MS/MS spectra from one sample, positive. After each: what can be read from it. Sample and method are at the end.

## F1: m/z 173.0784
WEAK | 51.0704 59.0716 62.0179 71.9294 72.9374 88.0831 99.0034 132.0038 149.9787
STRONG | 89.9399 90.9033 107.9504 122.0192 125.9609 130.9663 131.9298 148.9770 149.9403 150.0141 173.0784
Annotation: Best ion formula, uncertain: C6H14NaO4+. The call may need more than this one scan. Much of the strong signal is not assigned to this ion. It comes off at 290 s.

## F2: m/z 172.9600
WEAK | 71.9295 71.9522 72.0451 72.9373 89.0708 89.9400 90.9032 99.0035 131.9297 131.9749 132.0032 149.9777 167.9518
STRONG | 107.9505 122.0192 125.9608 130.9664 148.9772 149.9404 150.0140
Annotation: Reads as inorganic or metal-containing ion. It comes off at 292 s.

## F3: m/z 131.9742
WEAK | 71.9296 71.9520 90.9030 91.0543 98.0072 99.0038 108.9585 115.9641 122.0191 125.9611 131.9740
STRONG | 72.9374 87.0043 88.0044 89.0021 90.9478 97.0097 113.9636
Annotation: Likely iron adduct ion: FeC2H6NO2+. It comes off at 292 s.

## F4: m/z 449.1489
WEAK | 136.0557 147.1165 [C11H15+] 163.0152 [C5H8O4P+] 175.0150 [C6H8O4P+] 196.7894 315.0008 338.0247
STRONG | 57.0703 [C4H9+] 83.0493 [C5H7O+] 260.9920 [C5H11O8P2+] 337.0235 [C11H15O8P2+] 393.0864 [C15H23O8P2+] 449.1489 [C19H31O8P2+ (precursor)]
Annotation: Ion C19H31O8P2+, likely [M+H]+ of C19H30O8P2; structure open. It comes off at 293 s.
Candidates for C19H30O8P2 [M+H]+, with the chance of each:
- CC(C)(C)c1ccc(OP2(=O)OCC3(COP(=O)(O)OC3)CO2)c(C(C)(C)C)c1 (51%)
- other (49%)

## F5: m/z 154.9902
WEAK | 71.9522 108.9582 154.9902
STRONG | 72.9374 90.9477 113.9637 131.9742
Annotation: Reads as inorganic or metal-containing ion. It comes off at 295 s.

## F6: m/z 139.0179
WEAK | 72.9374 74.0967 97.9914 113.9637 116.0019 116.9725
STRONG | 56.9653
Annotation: Reads as inorganic or metal-containing ion. It comes off at 295 s.

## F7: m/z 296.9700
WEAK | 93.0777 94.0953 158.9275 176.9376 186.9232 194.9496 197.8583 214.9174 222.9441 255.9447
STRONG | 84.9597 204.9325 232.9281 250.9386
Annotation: Reads as inorganic or metal-containing ion. It comes off at 297 s.

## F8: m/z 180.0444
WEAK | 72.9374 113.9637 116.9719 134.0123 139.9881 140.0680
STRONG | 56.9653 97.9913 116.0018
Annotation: Likely calcium adduct ion: CaC6H10N3O+. It comes off at 299 s.

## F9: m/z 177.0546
WEAK | 100.1229 119.0489 [C8H7O+] 121.0289 [C7H5O2+] 135.0437 [C8H7O2+]
STRONG | 149.0235 [C8H5O3+]
Annotation: Likely Monoethyl phthalate, CCOC(=O)c1ccccc1C(=O)O (C10H10O4, [M+H-H2O]+). It comes off at 300 s.
Candidates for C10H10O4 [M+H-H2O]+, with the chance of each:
- Monoethyl phthalate, CCOC(=O)c1ccccc1C(=O)O (73%)
- other (27%)

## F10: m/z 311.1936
WEAK | 139.1207 225.1573 [C10H22N2NaO2+] 226.1609 269.1469 [C11H22N2NaO4+]
STRONG | 311.1935 [C14H28N2NaO4+ (precursor)]
Annotation: Best ion formula, uncertain: C14H28N2NaO4+. A better scan would help confirm this. It comes off at 300 s.
Candidates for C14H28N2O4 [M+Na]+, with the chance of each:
- CC(C)OC(=O)NCCCCCCNC(=O)OC(C)C (16%)
- other (84%)

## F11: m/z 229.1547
WEAK | 98.0966 [C6H12N+] 126.0912 [C7H12NO+]
STRONG | 55.0546 [C4H7+] 83.0855 [C6H11+] 143.1180 [C7H15N2O+]
Annotation: Ion C11H21N2O3+, likely [M+H]+ of C11H20N2O3; structure open. It comes off at 301 s.

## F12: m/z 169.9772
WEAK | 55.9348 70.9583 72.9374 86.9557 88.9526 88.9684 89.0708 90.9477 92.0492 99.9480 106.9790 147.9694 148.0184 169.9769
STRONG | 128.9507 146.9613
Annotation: Reads as inorganic or metal-containing ion. It comes off at 302 s.

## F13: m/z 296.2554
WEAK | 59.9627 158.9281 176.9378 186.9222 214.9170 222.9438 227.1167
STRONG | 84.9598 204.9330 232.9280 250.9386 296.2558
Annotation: Reads as inorganic or metal-containing ion. It comes off at 302 s.

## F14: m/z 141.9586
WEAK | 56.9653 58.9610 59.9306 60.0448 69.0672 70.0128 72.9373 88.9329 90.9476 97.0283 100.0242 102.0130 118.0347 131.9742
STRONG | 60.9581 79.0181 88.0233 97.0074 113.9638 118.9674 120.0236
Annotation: Reads as inorganic or metal-containing ion. A better scan would help confirm this. It comes off at 303 s.

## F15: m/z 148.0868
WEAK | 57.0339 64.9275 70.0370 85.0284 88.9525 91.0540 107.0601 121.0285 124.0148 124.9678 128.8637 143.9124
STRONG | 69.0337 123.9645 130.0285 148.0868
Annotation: Best ion formula, uncertain: C8H10N3+. A better scan would help confirm this. Much of the strong signal is not assigned to this ion. It comes off at 304 s.

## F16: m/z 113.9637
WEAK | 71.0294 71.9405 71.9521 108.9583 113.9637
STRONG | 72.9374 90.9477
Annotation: Likely iron adduct ion: FeC2H4NO+. It comes off at 306 s.

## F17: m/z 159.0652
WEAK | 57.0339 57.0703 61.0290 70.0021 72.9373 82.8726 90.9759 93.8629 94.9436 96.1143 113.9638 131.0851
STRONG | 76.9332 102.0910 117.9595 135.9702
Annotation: Reads as inorganic or metal-containing ion. A better scan would help confirm this. It comes off at 307 s.

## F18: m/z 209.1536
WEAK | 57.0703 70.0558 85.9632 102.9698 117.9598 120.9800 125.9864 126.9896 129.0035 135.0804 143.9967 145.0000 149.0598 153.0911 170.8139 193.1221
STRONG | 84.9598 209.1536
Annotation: Composition C13H21O2+; not identified further. A better scan would help confirm this. It comes off at 307 s.

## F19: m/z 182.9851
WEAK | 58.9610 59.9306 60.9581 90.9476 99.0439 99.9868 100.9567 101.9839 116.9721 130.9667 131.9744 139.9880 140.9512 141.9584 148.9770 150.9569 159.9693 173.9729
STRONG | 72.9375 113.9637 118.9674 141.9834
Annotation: Reads as inorganic or metal-containing ion. It comes off at 307 s.

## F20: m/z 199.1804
WEAK | 51.8997 75.9450 76.9288 83.0859 [C6H11+] 92.0578 101.0092 106.9919 115.9641 128.9505 134.9820 146.9613
STRONG | 74.0967 [C4H12N+] 91.0541 [C7H7+] 100.0757 [C5H10NO+] 116.9620 117.9596 134.9724 135.9700 158.1540 [C9H20NO+] 199.1803 [C11H23N2O+ (precursor)]
Annotation: Best ion formula, uncertain: C11H23N2O+. A better scan would help confirm this. It comes off at 308 s.

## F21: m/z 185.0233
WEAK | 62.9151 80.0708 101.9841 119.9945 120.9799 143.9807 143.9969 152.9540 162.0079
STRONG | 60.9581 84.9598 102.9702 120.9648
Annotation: Reads as inorganic or metal-containing ion. It comes off at 310 s.

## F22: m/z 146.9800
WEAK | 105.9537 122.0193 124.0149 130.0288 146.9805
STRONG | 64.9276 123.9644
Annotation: Reads as inorganic or metal-containing ion. A better scan would help confirm this. It comes off at 314 s.

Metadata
Source given for the study: C57BL/6N
MS platform: Q Exactive
Preparation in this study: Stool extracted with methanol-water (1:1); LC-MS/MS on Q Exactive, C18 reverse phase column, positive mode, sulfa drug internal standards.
Time: post stress
Method: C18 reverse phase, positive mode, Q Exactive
Extract: methanol-water (1:1)
Material: drinking water
Latitude and longitude as deposited: 42.06 N, 87.67 W
Dataset: ONR Primary - Stool
Keywords: sleep, GNPS, ONR, Stool, Metabolomics
